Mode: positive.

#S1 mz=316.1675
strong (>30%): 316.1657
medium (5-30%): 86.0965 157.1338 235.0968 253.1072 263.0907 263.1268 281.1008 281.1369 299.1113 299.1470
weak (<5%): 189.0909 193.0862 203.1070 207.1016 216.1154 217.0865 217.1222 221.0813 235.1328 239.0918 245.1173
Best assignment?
Probably not a sample metabolite as such: calcium adduct ion, CaC13H28N2O4+. (p = 0.63). tR 4.0 min.

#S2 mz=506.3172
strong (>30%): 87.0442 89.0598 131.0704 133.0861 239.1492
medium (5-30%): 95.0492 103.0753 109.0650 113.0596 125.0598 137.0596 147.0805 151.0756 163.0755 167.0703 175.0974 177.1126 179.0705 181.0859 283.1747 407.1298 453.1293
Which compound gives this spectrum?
[M+NH4]+ of C21H44O12; best candidate, uncertain: OCCOCCOCC(COCCOCCO)(COCCOCCO)COCCOCCO. (p = 0.69). tR 4.1 min.
Structure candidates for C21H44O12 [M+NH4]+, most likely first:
- OCCOCCOCC(COCCOCCO)(COCCOCCO)COCCOCCO: 0.69
- none of these: 0.31
Assigned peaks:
- 87.0442 = C4H7O2+
- 89.0598 = C4H9O2+
- 95.0492 = C6H7O+
- 103.0753 = C5H11O2+
- 109.0650 = C7H9O+
- 113.0596 = C6H9O2+
- 125.0598 = C7H9O2+
- 131.0704 = C6H11O3+
- 133.0861 = C6H13O3+
- 137.0596 = C8H9O2+
- 147.0805 = C10H11O+
- 151.0756 = C9H11O2+
- 163.0755 = C10H11O2+
- 167.0703 = C9H11O3+
- 175.0974 = C8H15O4+
- 177.1126 = C8H17O4+
- 179.0705 = C10H11O3+
- 181.0859 = C10H13O3+
- 239.1492 = C10H23O6+
- 283.1747 = C12H27O7+

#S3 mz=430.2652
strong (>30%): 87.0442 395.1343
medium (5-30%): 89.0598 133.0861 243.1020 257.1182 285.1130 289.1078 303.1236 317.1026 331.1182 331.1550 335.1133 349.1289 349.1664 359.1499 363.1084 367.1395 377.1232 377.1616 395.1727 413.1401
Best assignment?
Best ion formula, uncertain: C18H40NO10+. A better scan would help confirm this. Much of the strong signal is not assigned to this ion. tR 4.5 min.

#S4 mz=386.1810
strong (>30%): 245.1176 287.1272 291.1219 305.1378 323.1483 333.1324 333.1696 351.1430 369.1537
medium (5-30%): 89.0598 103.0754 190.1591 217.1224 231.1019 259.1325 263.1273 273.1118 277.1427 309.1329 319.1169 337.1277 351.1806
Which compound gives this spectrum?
The ion is C18H28NO8+. (p = 1.00). tR 5.3 min.
Assigned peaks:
- 89.0598 = C4H9O2+
- 103.0754 = C5H11O2+
- 190.1591 = C13H20N+
- 217.1224 = C14H17O2+
- 245.1176 = C15H17O3+
- 259.1325 = C16H19O3+
- 263.1273 = C15H19O4+
- 273.1118 = C16H17O4+
- 277.1427 = C16H21O4+
- 287.1272 = C17H19O4+ loss of CH9NO4
- 291.1219 = C16H19O5+ loss of C2H9NO3
- 305.1378 = C17H21O5+ loss of CH7NO3
- 309.1329 = C16H21O6+ loss of C2H7NO2
- 319.1169 = C17H19O6+ loss of CH9NO2
- 323.1483 = C17H23O6+ loss of CH5NO2
- 337.1277 = C17H21O7+ loss of CH7NO
- 369.1537 = C18H25O8+ loss of NH3

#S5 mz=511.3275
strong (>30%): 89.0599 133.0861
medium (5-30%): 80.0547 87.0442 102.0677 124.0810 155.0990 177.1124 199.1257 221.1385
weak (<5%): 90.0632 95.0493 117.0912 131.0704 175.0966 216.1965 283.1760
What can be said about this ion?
Low-mass fragments fit 133.0861 C6H13O3+, 89.0599 C4H9O2+, 87.0442 C4H7O2+. Possible markers: 133.0861 (polyethylene glycol unit), 89.0599 (polyethylene glycol unit). Tentative formulas, best first: C28H47O8+ (score 0.28, explains 71%). tR 5.4 min.

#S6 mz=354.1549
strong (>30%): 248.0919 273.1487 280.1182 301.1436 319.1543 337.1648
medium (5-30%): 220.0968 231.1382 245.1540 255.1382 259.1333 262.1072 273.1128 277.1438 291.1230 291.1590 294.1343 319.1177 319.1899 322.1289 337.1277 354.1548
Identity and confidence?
The ion is C17H24NO7+. (p = 0.95). tR 5.6 min.
Assigned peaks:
- 220.0968 = C12H14NO3+
- 231.1382 = C15H19O2+
- 245.1540 = C16H21O2+
- 248.0919 = C13H14NO4+
- 259.1333 = C16H19O3+ loss of CH5NO4
- 262.1072 = C14H16NO4+ loss of C3H8O3
- 273.1128 = C16H17O4+ loss of CH7NO3
- 277.1438 = C16H21O4+ loss of CH3NO3
- 280.1182 = C14H18NO5+ loss of C3H6O2
- 291.1230 = C16H19O5+ loss of CH5NO2
- 294.1343 = C15H20NO5+ loss of C2H4O2
- 319.1177 = C17H19O6+ loss of H2O + NH3
- 322.1289 = C16H20NO6+ loss of CH4O
- 337.1277 = C17H21O7+ loss of NH3
- 354.1548 = C17H24NO7+ precursor

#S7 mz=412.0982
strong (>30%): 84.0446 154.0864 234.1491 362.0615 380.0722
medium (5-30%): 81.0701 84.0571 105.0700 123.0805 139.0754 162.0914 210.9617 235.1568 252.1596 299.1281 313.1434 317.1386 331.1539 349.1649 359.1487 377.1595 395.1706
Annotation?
Mass differences fit CH4O to 380.0722. Low-mass fragments fit 154.0864 C8H12NO2+, 139.0754 C8H11O2+, 123.0805 C8H11O+, 105.0700 C8H9+, 84.0446 C4H6NO+, 81.0701 C6H9+. Possible markers: 84.0446 (glutamate or glutamine fragment). Tentative formulas, best first: C19H23ClNO5S+ (score 0.16, explains 82%). tR 5.8 min.

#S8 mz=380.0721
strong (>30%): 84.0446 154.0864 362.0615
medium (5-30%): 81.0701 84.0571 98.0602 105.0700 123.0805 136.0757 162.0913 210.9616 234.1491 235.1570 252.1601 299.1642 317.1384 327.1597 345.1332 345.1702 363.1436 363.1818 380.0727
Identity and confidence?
Mass differences fit H2O to 362.0615. Low-mass fragments fit 154.0864 C8H12NO2+, 136.0757 C8H10NO+, 123.0805 C8H11O+, 105.0700 C8H9+, 98.0602 C5H8NO+, 84.0446 C4H6NO+, 81.0701 C6H9+. Possible markers: 84.0446 (glutamate or glutamine fragment). Tentative formulas, best first: C18H19ClNO4S+ (score 0.19, explains 57%). tR 5.8 min.

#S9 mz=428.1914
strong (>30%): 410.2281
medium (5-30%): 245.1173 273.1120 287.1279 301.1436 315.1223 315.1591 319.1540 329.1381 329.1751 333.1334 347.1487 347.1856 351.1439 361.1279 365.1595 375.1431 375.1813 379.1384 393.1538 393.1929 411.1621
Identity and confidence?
C20H30NO9+; most likely C20H26O9 as [M+NH4]+. No structure assigned. Much of the strong signal is not assigned to this ion. tR 5.9 min.

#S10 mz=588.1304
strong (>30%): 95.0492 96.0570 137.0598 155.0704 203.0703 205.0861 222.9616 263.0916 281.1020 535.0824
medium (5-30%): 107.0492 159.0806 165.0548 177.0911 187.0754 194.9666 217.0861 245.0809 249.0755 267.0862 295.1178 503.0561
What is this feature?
Low-mass fragments fit 155.0704 C8H11O3+, 137.0598 C8H9O2+, 107.0492 C7H7O+, 95.0492 C6H7O+. Tentative formulas, best first: C18H32NNaO17P+ (score 0.11, explains 100%). tR 6.0 min.

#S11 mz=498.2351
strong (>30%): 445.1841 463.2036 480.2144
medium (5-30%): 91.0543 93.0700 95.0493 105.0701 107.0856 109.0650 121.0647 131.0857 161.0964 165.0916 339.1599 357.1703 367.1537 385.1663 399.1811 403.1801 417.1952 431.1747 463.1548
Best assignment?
C24H36NO10+; most likely C24H32O10 as [M+NH4]+. No structure assigned. (p = 0.84). tR 6.2 min.
Assigned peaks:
- 91.0543 = C7H7+
- 93.0700 = C7H9+
- 95.0493 = C6H7O+
- 105.0701 = C8H9+
- 107.0856 = C8H11+
- 109.0650 = C7H9O+
- 121.0647 = C8H9O+
- 131.0857 = C10H11+
- 161.0964 = C11H13O+
- 165.0916 = C10H13O2+
- 339.1599 = C21H23O4+
- 357.1703 = C21H25O5+
- 367.1537 = C22H23O5+
- 399.1811 = C23H27O6+ loss of CH9NO4

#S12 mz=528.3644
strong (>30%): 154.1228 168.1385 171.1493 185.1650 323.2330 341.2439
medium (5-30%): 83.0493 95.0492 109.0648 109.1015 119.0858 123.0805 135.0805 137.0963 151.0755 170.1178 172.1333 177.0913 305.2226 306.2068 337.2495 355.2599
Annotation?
Low-mass fragments fit 172.1333 C9H18NO2+, 171.1493 C9H19N2O+, 170.1178 C9H16NO2+, 168.1385 C10H18NO+, 154.1228 C9H16NO+, 151.0755 C9H11O2+, 137.0963 C9H13O+, 135.0805 C9H11O+, 123.0805 C8H11O+, 119.0858 C9H11+, 109.1015 C8H13+, 109.0648 C7H9O+, 95.0492 C6H7O+, 83.0493 C5H7O+. Tentative formulas, best first: C27H50N3O7+ (score 0.26, explains 100%). tR 6.5 min.

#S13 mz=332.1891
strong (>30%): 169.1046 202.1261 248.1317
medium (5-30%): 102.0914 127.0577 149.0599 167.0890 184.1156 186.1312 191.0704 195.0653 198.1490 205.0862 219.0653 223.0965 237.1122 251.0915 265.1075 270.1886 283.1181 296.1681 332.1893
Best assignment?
C16H30NO4S+; most likely C16H29NO4S as [M+H]+. No structure assigned. (p = 0.89). tR 6.8 min.
Assigned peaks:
- 102.0914 = C5H12NO+
- 127.0577 = C7H11S+
- 149.0599 = C9H9O2+
- 167.0890 = C10H15S+
- 169.1046 = C10H17S+
- 184.1156 = C10H18NS+
- 186.1312 = C10H20NS+
- 198.1490 = C11H20NO2+
- 202.1261 = C10H20NOS+
- 248.1317 = C11H22NO3S+ loss of C5H8O
- 270.1886 = C15H28NOS+ loss of CH2O3
- 296.1681 = C16H26NO2S+ loss of 2 H2O
- 332.1893 = C16H30NO4S+ precursor

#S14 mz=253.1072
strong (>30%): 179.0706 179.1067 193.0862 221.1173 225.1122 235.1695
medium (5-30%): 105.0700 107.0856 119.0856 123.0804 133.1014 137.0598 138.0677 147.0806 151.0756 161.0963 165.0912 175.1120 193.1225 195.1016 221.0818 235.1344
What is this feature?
The ion is C13H17O5+. (p = 0.99). tR 7.1 min.
Assigned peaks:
- 105.0700 = C8H9+
- 107.0856 = C8H11+
- 119.0856 = C9H11+
- 123.0804 = C8H11O+
- 133.1014 = C10H13+
- 137.0598 = C8H9O2+
- 138.0677 = C8H10O2+•
- 147.0806 = C10H11O+
- 151.0756 = C9H11O2+
- 161.0963 = C11H13O+ loss of C2H4O4
- 165.0912 = C10H13O2+ loss of C3H4O3
- 175.1120 = C12H15O+ loss of CH2O4
- 179.0706 = C10H11O3+ loss of C3H6O2
- 179.1067 = C11H15O2+ loss of C2H2O3
- 193.0862 = C11H13O3+ loss of C2H4O2
- 195.1016 = C11H15O3+ loss of C2H2O2
- 221.0818 = C12H13O4+ loss of CH4O
- 225.1122 = C12H17O4+ loss of CO

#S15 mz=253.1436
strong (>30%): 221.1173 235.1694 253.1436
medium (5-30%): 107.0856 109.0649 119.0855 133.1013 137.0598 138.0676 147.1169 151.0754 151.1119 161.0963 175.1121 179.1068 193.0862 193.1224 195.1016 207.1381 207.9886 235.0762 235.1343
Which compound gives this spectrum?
The ion is C14H21O4+. (p = 0.99). tR 7.2 min.
Assigned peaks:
- 107.0856 = C8H11+
- 109.0649 = C7H9O+
- 119.0855 = C9H11+
- 133.1013 = C10H13+
- 137.0598 = C8H9O2+
- 138.0676 = C8H10O2+•
- 147.1169 = C11H15+
- 151.0754 = C9H11O2+
- 151.1119 = C10H15O+
- 161.0963 = C11H13O+ loss of C3H8O3
- 175.1121 = C12H15O+ loss of C2H6O3
- 179.1068 = C11H15O2+ loss of C3H6O2
- 193.0862 = C11H13O3+ loss of C3H8O
- 193.1224 = C12H17O2+ loss of C2H4O2
- 195.1016 = C11H15O3+ loss of C3H6O
- 207.1381 = C13H19O2+ loss of CH2O2
- 221.1173 = C13H17O3+ loss of CH4O
- 253.1436 = C14H21O4+ precursor

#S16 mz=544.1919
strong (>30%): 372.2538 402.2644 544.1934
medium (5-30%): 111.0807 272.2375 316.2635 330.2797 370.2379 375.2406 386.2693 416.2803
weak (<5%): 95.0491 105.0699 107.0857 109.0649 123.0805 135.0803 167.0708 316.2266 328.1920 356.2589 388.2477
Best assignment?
Low-mass fragments fit 111.0807 C7H11O+, 95.0491 C6H7O+. tR 7.3 min.

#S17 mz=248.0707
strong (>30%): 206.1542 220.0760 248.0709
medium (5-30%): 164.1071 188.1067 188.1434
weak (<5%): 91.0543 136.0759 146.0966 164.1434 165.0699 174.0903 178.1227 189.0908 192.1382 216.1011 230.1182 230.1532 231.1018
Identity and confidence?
Mass differences fit CO to 220.0760. tR 7.6 min.

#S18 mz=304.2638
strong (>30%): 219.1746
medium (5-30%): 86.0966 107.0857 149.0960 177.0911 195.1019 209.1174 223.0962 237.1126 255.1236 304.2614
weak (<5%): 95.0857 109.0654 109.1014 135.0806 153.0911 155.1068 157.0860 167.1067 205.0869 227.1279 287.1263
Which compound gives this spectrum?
C20H34NO+; most likely C20H33NO as [M+H]+. No structure assigned. A better scan would help confirm this. (p = 0.91). tR 7.6 min.
Structure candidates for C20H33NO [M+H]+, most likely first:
- 2,6-ditert-butyl-4-(piperidin-1-ylmethyl)phenol, CC(C)(C)c1cc(CN2CCCCC2)cc(C(C)(C)C)c1O: 0.35
- 2,6-ditert-butyl-4-[(cyclopentylamino)methyl]phenol, CC(C)(C)c1cc(CNC2CCCC2)cc(C(C)(C)C)c1O: 0.03
- none of these: 0.62
Assigned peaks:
- 86.0966 = C5H12N+
- 107.0857 = C8H11+
- 149.0960 = C10H13O+
- 219.1746 = C15H23O+ loss of C5H11N
- 304.2614 = C20H34NO+ precursor

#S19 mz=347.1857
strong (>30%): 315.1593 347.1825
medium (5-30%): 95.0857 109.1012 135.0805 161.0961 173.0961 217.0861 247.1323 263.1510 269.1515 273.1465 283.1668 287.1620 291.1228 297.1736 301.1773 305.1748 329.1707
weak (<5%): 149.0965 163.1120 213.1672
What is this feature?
Mass differences fit CH4O to 315.1593, C2H2O to 305.1748, C4H8 to 291.1228. Low-mass fragments fit 163.1120 C11H15O+, 149.0965 C10H13O+, 135.0805 C9H11O+, 109.1012 C8H13+, 95.0857 C7H11+. Tentative formulas, best first: C20H27O5+ (score 0.47, explains 54%). tR 7.7 min.

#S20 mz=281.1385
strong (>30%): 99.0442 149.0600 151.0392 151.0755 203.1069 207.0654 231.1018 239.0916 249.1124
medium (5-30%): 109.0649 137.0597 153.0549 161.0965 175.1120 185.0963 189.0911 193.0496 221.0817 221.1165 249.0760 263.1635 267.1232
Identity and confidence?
C15H21O5+; most likely C15H20O5 as [M+H]+. No structure assigned. (p = 0.83). tR 7.9 min.
Assigned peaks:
- 99.0442 = C5H7O2+
- 109.0649 = C7H9O+
- 137.0597 = C8H9O2+
- 149.0600 = C9H9O2+
- 151.0392 = C8H7O3+
- 151.0755 = C9H11O2+
- 153.0549 = C8H9O3+
- 161.0965 = C11H13O+
- 175.1120 = C12H15O+
- 185.0963 = C13H13O+ loss of C2H8O4
- 189.0911 = C12H13O2+ loss of C3H8O3
- 193.0496 = C10H9O4+ loss of C5H12O
- 203.1069 = C13H15O2+ loss of C2H6O3
- 207.0654 = C11H11O4+ loss of C4H10O
- 221.0817 = C12H13O4+ loss of C3H8O
- 221.1165 = C13H17O3+ loss of C2H4O2
- 231.1018 = C14H15O3+ loss of CH6O2
- 239.0916 = C12H15O5+ loss of C3H6
- 249.1124 = C14H17O4+ loss of CH4O
- 267.1232 = C14H19O5+ loss of CH2

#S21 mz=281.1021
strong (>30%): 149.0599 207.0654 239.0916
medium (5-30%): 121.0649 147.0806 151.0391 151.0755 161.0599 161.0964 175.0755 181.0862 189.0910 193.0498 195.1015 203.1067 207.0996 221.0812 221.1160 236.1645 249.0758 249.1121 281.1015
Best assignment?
C14H17O6+; most likely C14H16O6 as [M+H]+. No structure assigned. (p = 0.81). tR 7.9 min.
Assigned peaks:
- 121.0649 = C8H9O+
- 147.0806 = C10H11O+
- 149.0599 = C9H9O2+
- 151.0391 = C8H7O3+
- 151.0755 = C9H11O2+
- 161.0599 = C10H9O2+
- 161.0964 = C11H13O+
- 175.0755 = C11H11O2+
- 181.0862 = C10H13O3+
- 189.0910 = C12H13O2+ loss of C2H4O4
- 193.0498 = C10H9O4+ loss of C4H8O2
- 195.1015 = C11H15O3+ loss of C3H2O3
- 203.1067 = C13H15O2+ loss of CH2O4
- 207.0654 = C11H11O4+ loss of C3H6O2
- 221.0812 = C12H13O4+ loss of C2H4O2
- 239.0916 = C12H15O5+ loss of C2H2O
- 249.0758 = C13H13O5+ loss of CH4O
- 281.1015 = C14H17O6+ precursor

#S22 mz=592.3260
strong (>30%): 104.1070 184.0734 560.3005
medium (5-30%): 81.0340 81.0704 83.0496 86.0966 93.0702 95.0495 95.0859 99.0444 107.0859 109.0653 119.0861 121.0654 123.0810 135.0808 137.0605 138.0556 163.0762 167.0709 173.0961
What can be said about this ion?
Mass differences fit CH4O to 560.3005. Low-mass fragments fit 167.0709 C9H11O3+, 135.0808 C9H11O+, 123.0810 C8H11O+, 119.0861 C9H11+, 109.0653 C7H9O+, 107.0859 C8H11+, 104.1070 C5H14NO+, 99.0444 C5H7O2+, 95.0859 C7H11+, 95.0495 C6H7O+, 93.0702 C7H9+, 86.0966 C5H12N+, 83.0496 C5H7O+, 81.0704 C6H9+, 81.0340 C5H5O+. Possible markers: 104.1070 (choline). tR 8.0 min.

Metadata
Source given for the study: Ocean Environmental Samples
Instrument: Q Exactive
Study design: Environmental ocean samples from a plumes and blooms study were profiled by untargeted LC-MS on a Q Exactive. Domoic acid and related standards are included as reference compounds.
This injection: method: Q Exactive LC-MS
Title: 220420 PlumesBlooms EnvMetabOrbi
